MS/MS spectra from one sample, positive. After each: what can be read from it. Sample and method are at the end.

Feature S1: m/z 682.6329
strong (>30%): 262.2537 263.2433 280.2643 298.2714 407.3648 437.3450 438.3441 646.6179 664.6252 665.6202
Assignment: A weak lead: Cer 42:1;O4, C42H83NO5, [M+H]+. RT 10.5 min.

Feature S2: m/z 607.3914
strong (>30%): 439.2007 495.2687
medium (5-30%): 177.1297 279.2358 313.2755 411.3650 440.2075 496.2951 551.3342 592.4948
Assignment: Ion formula probably C38H56O4P+. This scan alone may not settle the call. RT 10.6 min.

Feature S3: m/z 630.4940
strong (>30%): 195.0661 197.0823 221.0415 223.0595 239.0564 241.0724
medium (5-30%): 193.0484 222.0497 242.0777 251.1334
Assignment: Ion formula probably C35H68NO8+. This scan alone may not settle the call. RT 10.2 min.

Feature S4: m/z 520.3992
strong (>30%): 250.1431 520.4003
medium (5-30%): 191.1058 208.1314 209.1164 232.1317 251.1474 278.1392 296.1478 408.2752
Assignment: Ion formula probably C31H54NO5+. This scan alone may not settle the call. Estimated probability 0.74. RT 9.6 min.
Annotated peaks: 520.4003 C31H54NO5+ precursor | 408.2752 C23H38NO5+ | 296.1478 C15H22NO5+ | 278.1392 C15H20NO4+ | 250.1431 C14H20NO3+ | 209.1164 C12H17O3+ | 191.1058 C12H15O2+

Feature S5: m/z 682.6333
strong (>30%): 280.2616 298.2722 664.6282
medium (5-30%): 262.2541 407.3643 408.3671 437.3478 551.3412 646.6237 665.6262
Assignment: Ion formula C42H84NO5+; adduct and structure open. RT 10.5 min.

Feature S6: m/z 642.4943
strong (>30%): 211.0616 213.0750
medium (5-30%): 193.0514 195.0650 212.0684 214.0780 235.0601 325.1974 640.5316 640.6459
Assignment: Ion formula probably C36H68NO8+. Estimated probability 0.52. RT 10.4 min.
Annotated peaks: 235.0601 C12H11O5+ | 213.0750 C10H13O5+ | 211.0616 C13H9NO2+• | 195.0650 C10H11O4+ | 193.0514 C13H7NO+•

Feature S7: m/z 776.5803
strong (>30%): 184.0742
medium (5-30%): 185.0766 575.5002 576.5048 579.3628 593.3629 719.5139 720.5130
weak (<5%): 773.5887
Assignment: Ion formula probably C42H83NO9P+. RT 9.6 min.

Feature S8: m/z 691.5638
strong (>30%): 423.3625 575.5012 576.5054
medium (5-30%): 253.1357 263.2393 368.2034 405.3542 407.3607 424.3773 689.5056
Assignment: Ion formula probably C44H76NaO4+. Estimated probability 0.54. RT 10.7 min.
Annotated peaks: 423.3625 C30H47O+

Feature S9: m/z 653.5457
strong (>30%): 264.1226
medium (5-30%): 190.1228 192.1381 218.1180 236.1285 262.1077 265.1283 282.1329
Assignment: Ion formula probably C38H73N2O6+. Another ion of the same compound would help confirm this. Estimated probability 0.72. RT 10.5 min.
Annotated peaks: 282.1329 C14H20NO5+ | 264.1226 C14H18NO4+ | 262.1077 C14H16NO4+ | 236.1285 C13H18NO3+ | 218.1180 C13H16NO2+ | 192.1381 C12H18NO+ | 190.1228 C12H16NO+

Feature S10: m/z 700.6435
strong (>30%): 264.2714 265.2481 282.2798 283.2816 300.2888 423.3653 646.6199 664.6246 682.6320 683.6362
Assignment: Ion formula C42H86NO6+; adduct and structure open. RT 9.9 min.

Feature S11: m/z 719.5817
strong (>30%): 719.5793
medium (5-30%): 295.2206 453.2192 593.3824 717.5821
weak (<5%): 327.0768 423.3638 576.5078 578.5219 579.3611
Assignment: Ion formula probably C42H80NaO7+. Another ion of the same compound would help confirm this. RT 10.6 min.

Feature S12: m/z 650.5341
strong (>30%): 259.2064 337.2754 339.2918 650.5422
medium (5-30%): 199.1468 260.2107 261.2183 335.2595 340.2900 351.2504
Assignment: Ion formula C39H72NO6+; adduct and structure open. This scan alone may not settle the call. RT 10.0 min.

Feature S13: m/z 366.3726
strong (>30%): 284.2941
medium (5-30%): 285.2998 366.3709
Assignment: [M+H]+ of C24H47NO; a weak lead is N-cyclohexyloctadecanamide, CCCCCCCCCCCCCCCCCC(=O)NC1CCCCC1 or something close to it. Estimated probability 0.66. RT 9.6 min.
Chance of each structure for C24H47NO [M+H]+: N-cyclohexyloctadecanamide, CCCCCCCCCCCCCCCCCC(=O)NC1CCCCC1 66% | other 34%
Annotated peaks: 366.3709 C24H48NO+ precursor | 284.2941 C18H38NO+

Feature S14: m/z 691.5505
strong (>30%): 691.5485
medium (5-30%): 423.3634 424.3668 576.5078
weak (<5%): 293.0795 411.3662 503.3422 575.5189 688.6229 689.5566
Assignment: Ion formula probably C40H76NaO7+. Another ion of the same compound would help confirm this. RT 10.1 min.

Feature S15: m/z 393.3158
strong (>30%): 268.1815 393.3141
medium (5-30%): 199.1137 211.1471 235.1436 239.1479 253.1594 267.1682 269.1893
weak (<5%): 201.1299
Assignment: Likely formula C28H40O ([M+H]+, ion C28H41O+). This scan alone may not settle the call. Estimated probability 0.78. RT 9.9 min.
Chance of each structure for C28H40O [M+H]+: Ergosta-4,6,8(14),22-tetraen-3-one, CC(C)C(C)C=CC(C)C1CCC2=C3C=CC4=CC(=O)CCC4(C)C3CCC21C 22% | C=C(C=CC(C)C1CCC2C3=CC=C4CCCCC4(C)C3CCC21C)C(C)C=O 5% | CC(C)C(C)C=CC(C)C1C=CC2C3=C(CCC21C)C1(C)CCC(=O)CC1=CC3 (in silico) 3% | other 70%
Annotated peaks: 393.3141 C28H41O+ precursor | 269.1893 C19H25O+ | 268.1815 C19H24O+• | 253.1594 C18H21O+ | 211.1471 C16H19+

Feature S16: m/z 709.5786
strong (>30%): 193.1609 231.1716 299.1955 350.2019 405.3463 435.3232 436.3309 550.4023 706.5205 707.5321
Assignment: Ion formula probably C46H77O5+. This scan alone may not settle the call. Some main peaks are unassigned, so the spectrum may be mixed. RT 10.7 min.

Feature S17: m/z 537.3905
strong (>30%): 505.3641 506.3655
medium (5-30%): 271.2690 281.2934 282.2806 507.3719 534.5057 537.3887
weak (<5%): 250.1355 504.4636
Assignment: Ion formula probably C33H54NaO4+. Estimated probability 0.62. RT 10.4 min.
Annotated peaks: 537.3887 C33H54NaO4+ precursor | 505.3641 C32H50NaO3+

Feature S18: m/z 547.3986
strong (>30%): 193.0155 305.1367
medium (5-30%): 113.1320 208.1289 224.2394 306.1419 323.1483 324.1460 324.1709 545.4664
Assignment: Likely formula C33H54O6 ([M+H]+, ion C33H55O6+). This scan alone may not settle the call. Estimated probability 0.91. RT 10.8 min.
Chance of each structure for C33H54O6 [M+H]+: Tris(2-ethylhexyl)trimellitate, CCCCC(CC)COC(=O)c1ccc(C(=O)OCC(CC)CCCC)c(C(=O)OCC(CC)CCCC)c1 39% | trioctyl benzene-1,2,4-tricarboxylate, CCCCCCCCOC(=O)c1ccc(C(=O)OCCCCCCCC)c(C(=O)OCCCCCCCC)c1 28% | trioctan-2-yl benzene-1,2,4-tricarboxylate, CCCCCCC(C)OC(=O)c1ccc(C(=O)OC(C)CCCCCC)c(C(=O)OC(C)CCCCCC)c1 3% | other 30%
Annotated peaks: 323.1483 C17H23O6+ | 305.1367 C17H21O5+ | 113.1320 C8H17+

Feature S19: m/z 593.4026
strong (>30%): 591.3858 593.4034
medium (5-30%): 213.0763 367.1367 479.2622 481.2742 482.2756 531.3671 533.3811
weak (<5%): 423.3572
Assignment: Ion formula probably C32H58NaO8+. This scan alone may not settle the call. RT 9.6 min.

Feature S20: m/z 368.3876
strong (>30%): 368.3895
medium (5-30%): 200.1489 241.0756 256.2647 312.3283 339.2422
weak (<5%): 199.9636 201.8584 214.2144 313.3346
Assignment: Ion formula C24H50NO+; adduct and structure open. This scan alone may not settle the call. RT 10.2 min.

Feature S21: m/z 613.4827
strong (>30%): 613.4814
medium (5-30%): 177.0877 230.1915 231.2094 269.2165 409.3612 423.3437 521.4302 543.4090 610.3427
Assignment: Ion formula probably C39H65O5+. This scan alone may not settle the call. RT 9.6 min.

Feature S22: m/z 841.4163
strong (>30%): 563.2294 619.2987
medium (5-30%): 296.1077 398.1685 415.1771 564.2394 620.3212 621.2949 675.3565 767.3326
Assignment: Ion formula probably C49H61O12+. This scan alone may not settle the call. RT 10.8 min.

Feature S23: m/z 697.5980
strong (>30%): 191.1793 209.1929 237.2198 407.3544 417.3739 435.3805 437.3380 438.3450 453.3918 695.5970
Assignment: Ion formula probably C42H81O7+. This scan alone may not settle the call. Some main peaks are unassigned, so the spectrum may be mixed. RT 10.5 min.

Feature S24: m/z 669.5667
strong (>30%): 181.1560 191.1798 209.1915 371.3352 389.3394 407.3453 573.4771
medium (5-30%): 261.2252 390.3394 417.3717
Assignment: Ion formula probably C40H77O7+. This scan alone may not settle the call. Some main peaks are unassigned, so the spectrum may be mixed. RT 10.1 min.

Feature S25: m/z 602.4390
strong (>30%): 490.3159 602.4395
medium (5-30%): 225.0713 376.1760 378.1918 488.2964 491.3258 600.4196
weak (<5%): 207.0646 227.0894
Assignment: Ion formula probably C34H61NNaO6+. Estimated probability 0.60. RT 9.8 min.
Annotated peaks: 602.4395 C34H61NNaO6+ precursor | 490.3159 C26H45NNaO6+ | 488.2964 C26H43NNaO6+ | 227.0894 C9H16NaO5+ | 207.0646 C11H11O4+

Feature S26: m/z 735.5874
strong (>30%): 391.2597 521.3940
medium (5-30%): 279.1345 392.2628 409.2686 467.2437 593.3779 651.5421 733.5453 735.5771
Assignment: Ion formula probably C43H79N2O7+. Estimated probability 0.54. RT 10.7 min.
Annotated peaks: 521.3940 C30H53N2O5+ | 409.2686 C22H37N2O5+ | 391.2597 C22H35N2O4+ | 279.1345 C14H19N2O4+

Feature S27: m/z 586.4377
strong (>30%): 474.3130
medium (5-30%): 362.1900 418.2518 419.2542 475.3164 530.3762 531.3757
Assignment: Likely formula C36H60NO3P ([M+H]+, ion C36H61NO3P+). Class: Benzene and substituted derivatives. Estimated probability 0.82. RT 10.7 min.
Chance of each structure for C36H60NO3P [M+H]+: CCCCN(CCCC)P(=O)(Oc1ccc(C(C)(C)C)cc1C(C)(C)C)Oc1ccc(C(C)(C)C)cc1C(C)(C)C (in silico) 11% | CC(C)(C)c1cc(C(C)(C)C)c(OP(N)(=O)Oc2c(C(C)(C)C)cc(C(C)(C)C)cc2C(C)(C)C)c(C(C)(C)C)c1 (in silico) 3% | other 86%
Annotated peaks: 530.3762 C32H53NO3P+ | 474.3130 C28H45NO3P+ | 418.2518 C24H37NO3P+

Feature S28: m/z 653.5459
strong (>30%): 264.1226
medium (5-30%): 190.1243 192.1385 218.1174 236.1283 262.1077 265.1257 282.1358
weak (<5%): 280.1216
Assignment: Ion formula probably C38H73N2O6+. Another ion of the same compound would help confirm this. Estimated probability 0.69. RT 10.5 min.
Annotated peaks: 264.1226 C14H18NO4+ | 262.1077 C14H16NO4+ | 236.1283 C13H18NO3+ | 218.1174 C13H16NO2+ | 192.1385 C12H18NO+

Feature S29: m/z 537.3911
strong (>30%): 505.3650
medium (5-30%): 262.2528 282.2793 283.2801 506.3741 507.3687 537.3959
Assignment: Ion formula probably C33H54NaO4+. Estimated probability 0.62. RT 10.1 min.
Annotated peaks: 537.3959 C33H54NaO4+ precursor | 506.3741 C32H51NaO3+• | 505.3650 C32H50NaO3+

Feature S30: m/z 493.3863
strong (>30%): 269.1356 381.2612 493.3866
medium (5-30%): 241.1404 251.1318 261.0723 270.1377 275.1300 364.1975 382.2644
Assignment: Likely formula C28H54O5 ([M+Na]+, ion C28H54NaO5+). Estimated probability 0.80. RT 10.5 min.
Chance of each structure for C28H54O5 [M+Na]+: 2-ethylhexyl 6-[6-(2-ethylhexoxy)-6-oxohexoxy]hexanoate, CCCCC(CC)COC(=O)CCCCCOCCCCCC(=O)OCC(CC)CCCC 21% | CCCCC(CC)COC(=O)CC(OCC(CC)CCCC)C(=O)OCC(CC)CCCC (in silico) 3% | other 76%
Annotated peaks: 493.3866 C28H54NaO5+ precursor | 381.2612 C20H38NaO5+ | 269.1356 C12H22NaO5+ | 241.1404 C11H22NaO4+

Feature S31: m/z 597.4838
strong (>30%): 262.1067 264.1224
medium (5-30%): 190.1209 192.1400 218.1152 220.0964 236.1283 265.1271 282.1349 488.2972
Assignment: Ion formula probably C34H65N2O6+. Another ion of the same compound would help confirm this. Estimated probability 0.80. RT 9.8 min.
Annotated peaks: 264.1224 C14H18NO4+ | 262.1067 C14H16NO4+ | 236.1283 C13H18NO3+ | 220.0964 C12H14NO3+

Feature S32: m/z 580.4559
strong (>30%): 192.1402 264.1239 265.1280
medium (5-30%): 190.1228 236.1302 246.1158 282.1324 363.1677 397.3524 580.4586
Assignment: Ion formula probably C34H62NO6+. Another ion of the same compound would help confirm this. RT 9.8 min.

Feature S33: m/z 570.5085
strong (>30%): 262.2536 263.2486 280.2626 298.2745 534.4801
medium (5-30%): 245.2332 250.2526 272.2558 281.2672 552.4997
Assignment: A weak lead: Cer 34:1;O4, C34H67NO5, [M+H]+. Estimated probability 0.57. RT 9.8 min.
Annotated peaks: 552.4997 C34H66NO4+ | 298.2745 C18H36NO2+ | 280.2626 C18H34NO+ | 262.2536 C18H32N+ | 250.2526 C17H32N+

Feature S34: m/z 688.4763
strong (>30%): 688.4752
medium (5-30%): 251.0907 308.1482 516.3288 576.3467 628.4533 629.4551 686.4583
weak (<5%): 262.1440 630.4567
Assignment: Ion formula probably C38H67NNaO8+. This scan alone may not settle the call. Estimated probability 0.77. RT 9.7 min.
Annotated peaks: 688.4752 C38H67NNaO8+ precursor | 628.4533 C36H63NNaO6+ | 516.3288 C28H47NNaO6+ | 308.1482 C16H22NO5+ | 262.1440 C15H20NO3+ | 251.0907 C13H15O5+

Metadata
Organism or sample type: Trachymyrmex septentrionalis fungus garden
Mass spectrometer: maXis
Run details: method: C18 reversed phase, ESI, maXis Q-TOF; extract: dichloromethane/methanol; material: fungus garden
Dataset: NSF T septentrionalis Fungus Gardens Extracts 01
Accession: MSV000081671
